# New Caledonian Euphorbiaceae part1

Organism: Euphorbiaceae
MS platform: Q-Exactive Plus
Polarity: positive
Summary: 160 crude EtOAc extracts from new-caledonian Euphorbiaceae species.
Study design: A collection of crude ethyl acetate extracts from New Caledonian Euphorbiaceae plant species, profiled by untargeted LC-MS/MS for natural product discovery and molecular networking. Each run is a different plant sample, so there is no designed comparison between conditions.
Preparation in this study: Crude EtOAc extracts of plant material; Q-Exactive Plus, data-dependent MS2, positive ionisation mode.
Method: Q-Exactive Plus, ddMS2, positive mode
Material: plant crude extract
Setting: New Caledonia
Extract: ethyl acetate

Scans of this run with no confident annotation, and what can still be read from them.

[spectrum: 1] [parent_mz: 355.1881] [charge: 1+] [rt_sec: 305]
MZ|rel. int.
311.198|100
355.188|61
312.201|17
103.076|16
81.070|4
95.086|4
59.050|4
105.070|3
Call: Small ions: 103.076 C5H11O2+.

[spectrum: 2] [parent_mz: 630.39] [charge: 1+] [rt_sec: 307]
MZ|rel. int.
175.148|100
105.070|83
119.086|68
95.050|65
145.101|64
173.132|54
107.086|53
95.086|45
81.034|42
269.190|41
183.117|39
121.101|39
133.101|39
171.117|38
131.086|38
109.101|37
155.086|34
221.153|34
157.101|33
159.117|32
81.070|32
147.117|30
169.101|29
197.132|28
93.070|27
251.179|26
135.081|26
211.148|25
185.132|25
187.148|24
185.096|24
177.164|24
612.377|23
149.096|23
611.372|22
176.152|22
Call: Small ions: 173.132 C13H17+, 171.117 C13H15+, 169.101 C13H13+, 157.101 C12H13+, 155.086 C12H11+, 149.096 C10H13O+, 135.081 C9H11O+, 119.086 C9H11+, 109.101 C8H13+, 107.086 C8H11+, 105.070 C8H9+, 95.086 C7H11+, 95.050 C6H7O+, 93.070 C7H9+, 81.070 C6H9+, 81.034 C5H5O+.

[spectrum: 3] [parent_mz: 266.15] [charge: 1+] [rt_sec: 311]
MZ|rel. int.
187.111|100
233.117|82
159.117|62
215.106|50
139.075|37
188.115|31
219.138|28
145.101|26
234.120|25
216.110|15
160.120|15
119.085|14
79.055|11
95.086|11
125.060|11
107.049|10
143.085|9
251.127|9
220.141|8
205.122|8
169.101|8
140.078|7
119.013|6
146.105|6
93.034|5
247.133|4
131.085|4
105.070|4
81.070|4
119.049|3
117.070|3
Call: Small ions: 169.101 C13H13+, 143.085 C11H11+, 125.060 C7H9O2+, 119.085 C9H11+, 107.049 C7H7O+, 95.086 C7H11+, 79.055 C6H7+.

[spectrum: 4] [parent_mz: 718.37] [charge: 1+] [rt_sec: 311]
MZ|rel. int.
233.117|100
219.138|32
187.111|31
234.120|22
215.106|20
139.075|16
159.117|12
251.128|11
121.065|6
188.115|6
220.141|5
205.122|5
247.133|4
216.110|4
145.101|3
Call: Small ions: 121.065 C8H9O+.

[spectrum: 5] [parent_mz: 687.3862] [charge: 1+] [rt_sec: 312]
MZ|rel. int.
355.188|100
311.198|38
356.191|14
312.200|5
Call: Not annotated.

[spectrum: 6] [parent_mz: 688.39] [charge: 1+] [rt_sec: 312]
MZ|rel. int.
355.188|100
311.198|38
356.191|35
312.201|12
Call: The ion is C40H56NaO8+. What was isolated is the M+1 isotope of that ion.

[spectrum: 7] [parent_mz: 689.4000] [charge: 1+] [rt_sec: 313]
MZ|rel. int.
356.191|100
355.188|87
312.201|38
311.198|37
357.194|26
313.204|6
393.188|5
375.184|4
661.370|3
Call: No confident match or formula.

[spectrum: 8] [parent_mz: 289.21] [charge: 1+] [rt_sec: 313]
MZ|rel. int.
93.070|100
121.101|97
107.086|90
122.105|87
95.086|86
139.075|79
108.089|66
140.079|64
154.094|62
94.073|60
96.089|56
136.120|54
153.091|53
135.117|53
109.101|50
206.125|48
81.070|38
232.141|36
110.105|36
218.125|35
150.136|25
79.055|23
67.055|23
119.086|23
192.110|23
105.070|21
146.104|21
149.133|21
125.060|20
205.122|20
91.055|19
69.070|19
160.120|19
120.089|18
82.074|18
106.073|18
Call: Small ions: 81.070 C6H9+, 79.055 C6H7+, 69.070 C5H9+, 67.055 C5H7+.

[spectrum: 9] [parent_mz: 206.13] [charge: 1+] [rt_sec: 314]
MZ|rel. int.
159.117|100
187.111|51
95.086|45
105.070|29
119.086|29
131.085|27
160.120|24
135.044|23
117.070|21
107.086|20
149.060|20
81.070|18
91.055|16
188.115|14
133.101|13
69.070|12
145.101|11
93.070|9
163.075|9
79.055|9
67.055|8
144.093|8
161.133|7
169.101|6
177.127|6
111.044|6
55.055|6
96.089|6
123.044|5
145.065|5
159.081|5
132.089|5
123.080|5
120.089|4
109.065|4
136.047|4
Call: Small ions: 161.133 C12H17+, 119.086 C9H11+, 117.070 C9H9+, 107.086 C8H11+, 105.070 C8H9+, 95.086 C7H11+, 93.070 C7H9+, 91.055 C7H7+, 81.070 C6H9+, 79.055 C6H7+, 69.070 C5H9+, 67.055 C5H7+. Commonly read as 91.055 (benzyl or tropylium), though other structures fit.

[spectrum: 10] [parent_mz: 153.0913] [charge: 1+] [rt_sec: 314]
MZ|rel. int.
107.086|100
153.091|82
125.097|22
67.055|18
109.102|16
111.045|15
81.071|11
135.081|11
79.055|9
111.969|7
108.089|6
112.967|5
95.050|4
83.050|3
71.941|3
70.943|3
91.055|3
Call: Small ions: 135.081 C9H11O+, 125.097 C8H13O+, 111.045 C6H7O2+, 109.102 C8H13+, 107.086 C8H11+.

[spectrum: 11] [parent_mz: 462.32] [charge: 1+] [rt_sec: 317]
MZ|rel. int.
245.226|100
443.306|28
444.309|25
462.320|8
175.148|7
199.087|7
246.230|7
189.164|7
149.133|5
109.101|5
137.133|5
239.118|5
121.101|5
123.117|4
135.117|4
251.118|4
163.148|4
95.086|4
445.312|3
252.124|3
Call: Small ions: 149.133 C11H17+.

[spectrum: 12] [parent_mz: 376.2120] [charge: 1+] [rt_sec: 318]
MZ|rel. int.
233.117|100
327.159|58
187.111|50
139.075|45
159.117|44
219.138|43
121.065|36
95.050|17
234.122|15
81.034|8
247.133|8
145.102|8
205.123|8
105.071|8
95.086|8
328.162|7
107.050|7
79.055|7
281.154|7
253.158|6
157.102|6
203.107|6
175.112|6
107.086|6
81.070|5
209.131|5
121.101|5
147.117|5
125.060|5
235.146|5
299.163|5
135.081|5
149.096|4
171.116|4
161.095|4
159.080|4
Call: Small ions: 139.075 C8H11O2+, 121.065 C8H9O+, 107.086 C8H11+, 95.086 C7H11+, 95.050 C6H7O+, 81.070 C6H9+, 81.034 C5H5O+, 79.055 C6H7+.

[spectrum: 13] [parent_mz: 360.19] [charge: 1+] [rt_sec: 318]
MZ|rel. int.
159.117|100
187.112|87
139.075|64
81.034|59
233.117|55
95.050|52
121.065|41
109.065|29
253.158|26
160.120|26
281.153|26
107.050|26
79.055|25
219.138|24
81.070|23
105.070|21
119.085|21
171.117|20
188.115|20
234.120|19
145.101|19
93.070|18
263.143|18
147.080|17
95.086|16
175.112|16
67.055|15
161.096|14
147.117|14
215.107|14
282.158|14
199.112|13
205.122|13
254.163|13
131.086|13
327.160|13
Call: Likely formula C21H26O5 ([M+H]+, ion C21H27O5+). What was isolated is the M+1 isotope of that ion.

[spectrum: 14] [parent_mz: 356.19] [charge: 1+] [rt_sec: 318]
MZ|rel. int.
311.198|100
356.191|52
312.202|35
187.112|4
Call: Likely formula C20H28O4 ([M+Na]+, ion C20H28NaO4+). What was isolated is the M+1 isotope of that ion.

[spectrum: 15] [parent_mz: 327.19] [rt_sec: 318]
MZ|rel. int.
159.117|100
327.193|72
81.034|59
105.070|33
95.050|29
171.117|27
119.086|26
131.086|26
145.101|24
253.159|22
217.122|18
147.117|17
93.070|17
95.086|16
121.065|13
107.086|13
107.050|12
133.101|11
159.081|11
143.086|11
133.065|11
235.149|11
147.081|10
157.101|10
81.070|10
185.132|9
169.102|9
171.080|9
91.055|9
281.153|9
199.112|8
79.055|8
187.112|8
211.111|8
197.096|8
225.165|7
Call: Small ions: 171.117 C13H15+, 169.102 C13H13+, 157.101 C12H13+, 143.086 C11H11+, 121.065 C8H9O+, 119.086 C9H11+, 107.086 C8H11+, 107.050 C7H7O+, 105.070 C8H9+, 95.086 C7H11+, 95.050 C6H7O+, 93.070 C7H9+, 91.055 C7H7+, 81.070 C6H9+, 81.034 C5H5O+, 79.055 C6H7+.

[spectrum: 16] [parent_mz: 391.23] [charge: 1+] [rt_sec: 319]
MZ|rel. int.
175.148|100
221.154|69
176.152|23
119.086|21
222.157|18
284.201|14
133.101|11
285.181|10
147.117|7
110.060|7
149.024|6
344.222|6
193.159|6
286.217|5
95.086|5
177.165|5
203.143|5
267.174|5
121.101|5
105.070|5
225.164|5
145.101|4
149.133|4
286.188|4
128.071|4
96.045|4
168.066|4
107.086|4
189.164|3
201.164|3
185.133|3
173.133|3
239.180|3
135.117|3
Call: Best ion formula, uncertain: C22H32NO5+. What was isolated is the M+1 isotope of that ion.
